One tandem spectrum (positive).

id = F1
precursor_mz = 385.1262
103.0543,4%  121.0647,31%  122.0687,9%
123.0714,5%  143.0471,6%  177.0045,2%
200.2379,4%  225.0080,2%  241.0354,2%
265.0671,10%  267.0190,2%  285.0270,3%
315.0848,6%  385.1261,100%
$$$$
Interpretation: Likely formula C19H22O7 ([M+Na]+, ion C19H22NaO7+). This scan alone may not settle the call. Estimated probability 0.92. Eluted at 5.5 min.
Peaks: m/z 385.1261 C19H22NaO7+ (precursor); m/z 315.0848 C17H15O6+ (loss of C2H7NaO); m/z 265.0671 C11H14NaO6+; m/z 143.0471 C8H8NaO+; m/z 121.0647 C8H9O+; m/z 103.0543 C8H7+
Possible structures for C19H22O7 [M+Na]+ (probability): 0.17 COC(=O)C1=COC(C)C(C=O)C1CC(=O)OCCc1ccc(O)cc1; 0.11 Ligstroside-aglycone, CC=C1C(O)OC=C(C(=O)OC)C1CC(=O)OCCc1ccc(O)cc1; 0.03 CC=C(C=O)C(CC(=O)OCCc1ccc(O)cc1)C(=CO)C(=O)OC (in silico); 0.69 other

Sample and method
Source given for the study: food metagenome
MS platform: maXis
Preparation in this study: Standard ethanol extraction of liquid foods; C18 reversed-phase UHPLC on a Bruker maXis Impact, positive polarity data-dependent MS/MS.
Extract: ethanol
Method: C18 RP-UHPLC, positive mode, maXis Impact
Study: GFOP - Food - Plate8 normalLQ
